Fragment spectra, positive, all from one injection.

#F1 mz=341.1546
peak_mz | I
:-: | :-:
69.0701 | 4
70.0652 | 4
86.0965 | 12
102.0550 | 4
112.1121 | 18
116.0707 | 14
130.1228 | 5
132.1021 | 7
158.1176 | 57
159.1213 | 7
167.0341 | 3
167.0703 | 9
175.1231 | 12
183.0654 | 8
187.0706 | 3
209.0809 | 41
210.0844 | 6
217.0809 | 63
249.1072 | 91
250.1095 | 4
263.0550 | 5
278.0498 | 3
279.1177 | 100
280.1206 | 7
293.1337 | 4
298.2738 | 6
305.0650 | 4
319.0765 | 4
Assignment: Best ion formula, uncertain: C11H22N6NaO5+. Elutes at 177 s.
Candidates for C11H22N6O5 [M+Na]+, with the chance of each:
  COCNc1nc(N(CO)COC)nc(N(CO)COC)n1 0.20
  COCN(CO)c1nc(NCO)nc(N(COC)COC)n1 0.17
  none of these 0.63
Annotated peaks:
  279.1177: C9H16N6NaO3+ (loss of C2H6O2)
  249.1072: C8H14N6NaO2+ (loss of C3H8O3)
  217.0809: C6H11N5O4+•
  158.1176: C8H16NO2+
  132.1021: C6H14NO2+
  130.1228: C7H16NO+
  116.0707: C5H10NO2+
  112.1121: C7H14N+
  86.0965: C5H12N+
  70.0652: C4H8N+

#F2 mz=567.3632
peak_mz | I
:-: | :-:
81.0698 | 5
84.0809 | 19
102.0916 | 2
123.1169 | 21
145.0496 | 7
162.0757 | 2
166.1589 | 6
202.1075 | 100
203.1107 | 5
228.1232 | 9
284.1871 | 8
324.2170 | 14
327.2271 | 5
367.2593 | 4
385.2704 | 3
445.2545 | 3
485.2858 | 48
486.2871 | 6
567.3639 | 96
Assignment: C30H51N2O8+; most likely C30H50N2O8 as [M+H]+. No structure assigned. Elutes at 178 s.
Annotated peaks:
  567.3639: C30H51N2O8+ precursor
  485.2858: C24H41N2O8+ (loss of C6H10)
  327.2271: C17H31N2O4+
  324.2170: C18H30NO4+
  228.1232: C11H18NO4+
  202.1075: C9H16NO4+
  166.1589: C11H20N+
  145.0496: C6H9O4+
  123.1169: C9H15+
  84.0809: C5H10N+
  81.0698: C6H9+

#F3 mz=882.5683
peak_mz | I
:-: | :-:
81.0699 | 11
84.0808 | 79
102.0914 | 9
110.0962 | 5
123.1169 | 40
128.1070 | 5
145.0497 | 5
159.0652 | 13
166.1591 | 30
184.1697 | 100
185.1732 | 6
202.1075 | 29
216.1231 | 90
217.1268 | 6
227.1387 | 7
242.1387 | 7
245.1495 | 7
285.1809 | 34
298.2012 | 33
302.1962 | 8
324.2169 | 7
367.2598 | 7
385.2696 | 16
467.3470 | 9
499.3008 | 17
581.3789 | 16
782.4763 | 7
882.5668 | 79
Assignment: Low-mass fragments fit 166.1591 C11H20N+, 159.0652 C7H11O4+, 128.1070 C7H14NO+, 123.1169 C9H15+, 110.0962 C7H12N+, 102.0914 C5H12NO+, 84.0808 C5H10N+, 81.0699 C6H9+. Elutes at 179 s.

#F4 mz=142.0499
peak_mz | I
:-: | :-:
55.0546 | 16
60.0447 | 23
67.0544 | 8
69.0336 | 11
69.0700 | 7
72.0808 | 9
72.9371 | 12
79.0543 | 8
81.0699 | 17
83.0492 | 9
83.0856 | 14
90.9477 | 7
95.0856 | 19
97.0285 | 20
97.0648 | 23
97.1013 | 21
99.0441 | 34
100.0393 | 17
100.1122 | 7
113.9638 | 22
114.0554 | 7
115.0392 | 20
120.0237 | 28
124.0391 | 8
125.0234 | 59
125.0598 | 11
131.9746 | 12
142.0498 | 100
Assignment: Best ion formula, uncertain: C6H8NO3+. A better scan would help confirm this. Elutes at 180 s.
Annotated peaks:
  142.0498: C6H8NO3+ precursor
  125.0234: C6H5O3+ (loss of NH3)
  124.0391: C6H6NO2+ (loss of H2O)
  115.0392: C5H7O3+ (loss of HCN)
  114.0554: C5H8NO2+ (loss of CO)
  100.0393: C4H6NO2+ (loss of C2H2O)
  99.0441: C5H7O2+ (loss of HNCO)
  97.0285: C5H5O2+ (loss of CH3NO)
  83.0492: C5H7O+ (loss of CHNO2)
  69.0336: C4H5O+ (loss of C2H3NO2)
  67.0544: C5H7+ (loss of CHNO3)
  60.0447: C2H6NO+ (loss of C4H2O2)
  55.0546: C4H7+ (loss of C2HNO3)

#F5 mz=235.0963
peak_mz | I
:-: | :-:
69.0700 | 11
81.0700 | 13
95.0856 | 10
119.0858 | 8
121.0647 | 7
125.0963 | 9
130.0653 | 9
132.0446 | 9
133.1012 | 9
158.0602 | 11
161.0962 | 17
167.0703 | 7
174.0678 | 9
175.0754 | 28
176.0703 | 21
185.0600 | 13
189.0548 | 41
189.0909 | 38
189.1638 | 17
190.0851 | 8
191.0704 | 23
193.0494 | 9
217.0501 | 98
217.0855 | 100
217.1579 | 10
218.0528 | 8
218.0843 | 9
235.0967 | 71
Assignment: C13H15O4+; most likely C13H14O4 as [M+H]+. No structure assigned. Elutes at 180 s.
Annotated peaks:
  235.0967: C13H15O4+ precursor
  217.0855: C13H13O3+ (loss of H2O)
  193.0494: C10H9O4+ (loss of C3H6)
  191.0704: C11H11O3+ (loss of C2H4O)
  189.0909: C12H13O2+ (loss of CH2O2)
  189.0548: C11H9O3+ (loss of C2H6O)
  185.0600: C12H9O2+ (loss of CH6O2)
  175.0754: C11H11O2+ (loss of C2H4O2)
  167.0703: C9H11O3+ (loss of C4H4O)
  161.0962: C11H13O+ (loss of C2H2O3)
  133.1012: C10H13+
  121.0647: C8H9O+
  119.0858: C9H11+
  95.0856: C7H11+
  81.0700: C6H9+
  69.0700: C5H9+

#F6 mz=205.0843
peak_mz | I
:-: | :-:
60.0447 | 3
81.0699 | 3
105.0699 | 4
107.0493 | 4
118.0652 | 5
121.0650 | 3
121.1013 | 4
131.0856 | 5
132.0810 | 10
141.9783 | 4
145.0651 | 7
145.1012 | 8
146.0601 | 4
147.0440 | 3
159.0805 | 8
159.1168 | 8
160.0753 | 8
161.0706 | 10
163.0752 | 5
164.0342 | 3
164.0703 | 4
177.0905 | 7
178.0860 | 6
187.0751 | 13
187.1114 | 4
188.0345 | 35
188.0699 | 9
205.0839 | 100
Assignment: Best ion formula, uncertain: C10H14NaO3+. A better scan would help confirm this. Elutes at 180 s.

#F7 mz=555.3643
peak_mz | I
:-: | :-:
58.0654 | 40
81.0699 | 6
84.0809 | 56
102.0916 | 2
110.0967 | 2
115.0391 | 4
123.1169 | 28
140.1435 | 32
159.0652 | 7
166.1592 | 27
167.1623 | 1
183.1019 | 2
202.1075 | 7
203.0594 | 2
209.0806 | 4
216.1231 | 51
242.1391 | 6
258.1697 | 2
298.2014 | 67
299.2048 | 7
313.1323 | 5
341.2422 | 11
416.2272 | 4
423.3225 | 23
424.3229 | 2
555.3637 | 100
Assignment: C29H51N2O8+; most likely C29H50N2O8 as [M+H]+. No structure assigned. Elutes at 180 s.
Annotated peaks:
  555.3637: C29H51N2O8+ precursor
  423.3225: C24H43N2O4+
  416.2272: C20H34NO8+
  298.2014: C16H28NO4+
  242.1391: C12H20NO4+
  216.1231: C10H18NO4+
  209.0806: C11H13O4+
  202.1075: C9H16NO4+
  166.1592: C11H20N+
  159.0652: C7H11O4+
  140.1435: C9H18N+
  123.1169: C9H15+
  115.0391: C5H7O3+
  84.0809: C5H10N+
  81.0699: C6H9+
  58.0654: C3H8N+

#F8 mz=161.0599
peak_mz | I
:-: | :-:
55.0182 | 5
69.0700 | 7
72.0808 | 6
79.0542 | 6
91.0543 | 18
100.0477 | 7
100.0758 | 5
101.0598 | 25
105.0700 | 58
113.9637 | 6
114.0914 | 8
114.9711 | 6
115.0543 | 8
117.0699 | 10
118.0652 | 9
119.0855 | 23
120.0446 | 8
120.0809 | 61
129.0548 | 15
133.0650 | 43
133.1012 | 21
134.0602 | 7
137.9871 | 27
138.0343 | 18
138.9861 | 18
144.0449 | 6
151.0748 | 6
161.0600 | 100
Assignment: Mass differences fit CO to 133.0650, CO2 to 117.0699, CH2O2 to 115.0543. Low-mass fragments fit 117.0699 C9H9+, 115.0543 C9H7+, 114.0914 C6H12NO+, 105.0700 C8H9+, 100.0758 C5H10NO+, 91.0543 C7H7+, 79.0542 C6H7+, 72.0808 C4H10N+, 55.0182 C3H3O+. Elutes at 181 s.

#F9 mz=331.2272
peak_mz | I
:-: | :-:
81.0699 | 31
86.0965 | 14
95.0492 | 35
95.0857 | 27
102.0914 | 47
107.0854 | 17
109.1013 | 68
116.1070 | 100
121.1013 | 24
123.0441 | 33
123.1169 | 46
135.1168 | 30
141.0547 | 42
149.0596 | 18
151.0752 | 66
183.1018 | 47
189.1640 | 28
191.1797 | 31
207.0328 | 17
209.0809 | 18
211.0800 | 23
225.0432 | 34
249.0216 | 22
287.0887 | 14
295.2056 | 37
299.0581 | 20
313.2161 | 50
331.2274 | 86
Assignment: Mass differences fit H2O to 313.2161, 2 H2O to 295.2056. Low-mass fragments fit 141.0547 C7H9O3+, 135.1168 C10H15+, 123.1169 C9H15+, 123.0441 C7H7O2+, 121.1013 C9H13+, 116.1070 C6H14NO+, 109.1013 C8H13+, 107.0854 C8H11+, 102.0914 C5H12NO+, 95.0857 C7H11+, 95.0492 C6H7O+, 86.0965 C5H12N+, 81.0699 C6H9+. Elutes at 181 s.

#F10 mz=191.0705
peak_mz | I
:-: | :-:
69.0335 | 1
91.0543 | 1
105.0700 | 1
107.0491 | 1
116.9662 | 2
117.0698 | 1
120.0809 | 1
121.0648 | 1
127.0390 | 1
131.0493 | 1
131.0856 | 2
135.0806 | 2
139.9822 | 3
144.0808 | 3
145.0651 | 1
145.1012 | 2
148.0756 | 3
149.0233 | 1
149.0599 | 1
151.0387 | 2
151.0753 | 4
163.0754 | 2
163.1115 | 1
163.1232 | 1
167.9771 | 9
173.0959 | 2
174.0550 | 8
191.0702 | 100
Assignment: Mass differences fit CO to 163.0754, C2H2O to 149.0599, C3H6 to 149.0233. Low-mass fragments fit 135.0806 C9H11O+, 131.0856 C10H11+, 121.0648 C8H9O+, 117.0698 C9H9+, 107.0491 C7H7O+, 105.0700 C8H9+, 91.0543 C7H7+, 69.0335 C4H5O+. Elutes at 182 s.

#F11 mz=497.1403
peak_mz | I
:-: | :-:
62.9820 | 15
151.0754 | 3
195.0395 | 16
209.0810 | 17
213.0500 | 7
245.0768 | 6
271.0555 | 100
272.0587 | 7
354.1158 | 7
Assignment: Formula candidates: C21H25N2O12+ (score 0.83, explains 82%). If right, neutral C21H24N2O12, [M+H]+. If C21H25N2O12+: main product ions: 271.0555 C10H11N2O7+, 245.0768 C9H13N2O6+, 213.0500 C8H9N2O5+, 209.0810 C11H13O4+, 195.0395 C8H7N2O4+. Elutes at 183 s.

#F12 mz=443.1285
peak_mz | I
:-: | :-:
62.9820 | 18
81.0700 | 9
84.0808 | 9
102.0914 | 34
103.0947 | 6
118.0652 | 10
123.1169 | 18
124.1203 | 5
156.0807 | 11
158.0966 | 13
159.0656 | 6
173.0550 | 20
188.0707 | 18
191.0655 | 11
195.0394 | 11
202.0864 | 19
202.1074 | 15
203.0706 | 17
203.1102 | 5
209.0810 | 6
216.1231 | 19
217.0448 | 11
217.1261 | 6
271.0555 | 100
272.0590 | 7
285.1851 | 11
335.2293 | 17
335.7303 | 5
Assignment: Low-mass fragments fit 159.0656 C7H11O4+, 158.0966 C11H12N+, 156.0807 C11H10N+, 123.1169 C9H15+, 118.0652 C8H8N+, 102.0914 C5H12NO+, 84.0808 C5H10N+, 81.0700 C6H9+. Elutes at 183 s.

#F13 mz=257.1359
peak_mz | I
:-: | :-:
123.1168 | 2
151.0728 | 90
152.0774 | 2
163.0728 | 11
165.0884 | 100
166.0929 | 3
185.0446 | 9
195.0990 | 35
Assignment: Best ion formula, uncertain: C9H17N6O3+. Elutes at 183 s.
Candidates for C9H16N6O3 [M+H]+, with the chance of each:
  COCNc1nc(NCC=O)nc(NCOC)n1 0.11
  N-[4,6-bis(methoxymethylamino)-1,3,5-triazin-2-yl]acetamide, COCNc1nc(NCOC)nc(NC(C)=O)n1 0.05
  none of these 0.84
Annotated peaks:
  195.0990: C7H11N6O+ (loss of C2H6O2)
  165.0884: C6H9N6+ (loss of C3H8O3)
  163.0728: C6H7N6+ (loss of C3H10O3)

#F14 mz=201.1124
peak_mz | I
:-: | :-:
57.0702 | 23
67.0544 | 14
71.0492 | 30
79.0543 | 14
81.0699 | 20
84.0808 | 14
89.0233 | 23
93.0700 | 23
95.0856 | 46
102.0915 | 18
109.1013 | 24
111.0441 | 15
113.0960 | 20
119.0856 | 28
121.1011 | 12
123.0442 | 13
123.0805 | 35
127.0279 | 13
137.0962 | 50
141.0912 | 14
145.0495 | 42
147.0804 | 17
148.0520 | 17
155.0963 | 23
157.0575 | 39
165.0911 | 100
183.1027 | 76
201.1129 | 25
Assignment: Mass differences fit H2O to 183.1027, 2 H2O to 165.0911, C4H8 to 145.0495, CH2O2 + H2O to 137.0962. Low-mass fragments fit 145.0495 C6H9O4+, 141.0912 C8H13O2+, 137.0962 C9H13O+, 123.0805 C8H11O+, 121.1011 C9H13+, 113.0960 C7H13O+, 111.0441 C6H7O2+, 109.1013 C8H13+, 95.0856 C7H11+, 93.0700 C7H9+, 89.0233 C3H5O3+, 84.0808 C5H10N+, 81.0699 C6H9+, 79.0543 C6H7+, 71.0492 C4H7O+, 67.0544 C5H7+, 57.0702 C4H9+. Elutes at 184 s.

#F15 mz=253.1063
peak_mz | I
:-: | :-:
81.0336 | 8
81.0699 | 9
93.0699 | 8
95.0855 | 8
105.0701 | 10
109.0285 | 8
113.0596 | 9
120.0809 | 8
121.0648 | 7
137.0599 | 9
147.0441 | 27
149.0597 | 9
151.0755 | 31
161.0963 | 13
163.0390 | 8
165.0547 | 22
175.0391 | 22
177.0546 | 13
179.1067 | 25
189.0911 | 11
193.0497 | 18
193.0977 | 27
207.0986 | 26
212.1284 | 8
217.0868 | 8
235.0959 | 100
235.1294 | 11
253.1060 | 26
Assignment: C13H17O5+; most likely C13H16O5 as [M+H]+. No structure assigned. Elutes at 185 s.
Annotated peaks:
  253.1060: C13H17O5+ precursor
  235.0959: C13H15O4+ (loss of H2O)
  217.0868: C13H13O3+ (loss of 2 H2O)
  193.0497: C10H9O4+ (loss of C3H8O)
  189.0911: C12H13O2+ (loss of CH2O2 + H2O)
  179.1067: C11H15O2+ (loss of C2H2O3)
  177.0546: C10H9O3+ (loss of C3H8O2)
  175.0391: C10H7O3+ (loss of C3H10O2)
  165.0547: C9H9O3+ (loss of C4H8O2)
  163.0390: C9H7O3+ (loss of C4H10O2)
  161.0963: C11H13O+ (loss of C2H4O4)
  151.0755: C9H11O2+
  149.0597: C9H9O2+
  147.0441: C9H7O2+
  137.0599: C8H9O2+
  121.0648: C8H9O+
  113.0596: C6H9O2+
  109.0285: C6H5O2+
  105.0701: C8H9+
  95.0855: C7H11+
  93.0699: C7H9+
  81.0699: C6H9+
  81.0336: C5H5O+

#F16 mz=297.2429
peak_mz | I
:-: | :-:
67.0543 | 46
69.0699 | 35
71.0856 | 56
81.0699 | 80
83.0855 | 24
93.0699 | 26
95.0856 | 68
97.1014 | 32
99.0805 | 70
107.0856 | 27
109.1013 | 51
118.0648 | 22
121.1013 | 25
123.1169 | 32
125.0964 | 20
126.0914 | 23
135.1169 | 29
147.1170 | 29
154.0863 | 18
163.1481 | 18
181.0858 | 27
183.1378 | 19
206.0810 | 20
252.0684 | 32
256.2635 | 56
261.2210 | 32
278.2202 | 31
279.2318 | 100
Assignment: Mass differences fit H2O to 279.2318, 2 H2O to 261.2210. Low-mass fragments fit 163.1481 C12H19+, 135.1169 C10H15+, 125.0964 C8H13O+, 123.1169 C9H15+, 121.1013 C9H13+, 109.1013 C8H13+, 107.0856 C8H11+, 99.0805 C6H11O+, 97.1014 C7H13+, 95.0856 C7H11+, 93.0699 C7H9+, 83.0855 C6H11+, 81.0699 C6H9+, 71.0856 C5H11+, 69.0699 C5H9+, 67.0543 C5H7+. Elutes at 186 s.

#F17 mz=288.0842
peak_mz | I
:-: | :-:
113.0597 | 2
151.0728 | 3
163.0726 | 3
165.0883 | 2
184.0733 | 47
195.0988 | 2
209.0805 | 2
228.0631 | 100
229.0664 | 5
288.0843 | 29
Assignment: Mass differences fit C2H4O2 to 228.0631. Formula candidates: C8H19NO8P+ (score 0.48, explains 61%); C13H15NNaO5+ (score 0.13, explains 84%). Elutes at 187 s.

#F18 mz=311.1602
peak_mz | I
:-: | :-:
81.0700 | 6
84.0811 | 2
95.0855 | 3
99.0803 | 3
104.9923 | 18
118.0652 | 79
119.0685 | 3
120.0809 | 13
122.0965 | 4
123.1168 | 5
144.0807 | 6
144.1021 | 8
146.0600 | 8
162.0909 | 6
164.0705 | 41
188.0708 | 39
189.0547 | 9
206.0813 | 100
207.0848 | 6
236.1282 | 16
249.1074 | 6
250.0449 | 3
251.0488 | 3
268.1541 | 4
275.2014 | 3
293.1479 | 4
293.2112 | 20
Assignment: Best ion formula, uncertain: C15H23N2O5+. Elutes at 187 s.
Annotated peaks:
  268.1541: C14H22NO4+ (loss of HNCO)
  236.1282: C13H18NO3+ (loss of C2H5NO2)
  206.0813: C11H12NO3+
  164.0705: C9H10NO2+
  162.0909: C10H12NO+
  146.0600: C9H8NO+
  144.1021: C7H14NO2+
  144.0807: C10H10N+
  123.1168: C9H15+
  122.0965: C8H12N+
  120.0809: C8H10N+
  118.0652: C8H8N+
  81.0700: C6H9+

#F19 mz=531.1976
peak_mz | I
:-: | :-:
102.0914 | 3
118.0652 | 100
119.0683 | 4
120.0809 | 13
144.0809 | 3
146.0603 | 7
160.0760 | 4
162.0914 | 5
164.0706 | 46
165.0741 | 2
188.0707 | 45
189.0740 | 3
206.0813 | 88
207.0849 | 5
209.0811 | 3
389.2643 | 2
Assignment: Low-mass fragments fit 120.0809 C8H10N+, 118.0652 C8H8N+. Elutes at 188 s.

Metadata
Sample origin: Alternaria
Mass spectrometer: Q Exactive
Material: fungal culture extract
Method: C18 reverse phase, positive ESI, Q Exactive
Extract: ethyl acetate
Time: 3 weeks
Dataset: Chemical and Genetic Fungal Diversity
Keywords: LCMS, ALTERNARIA
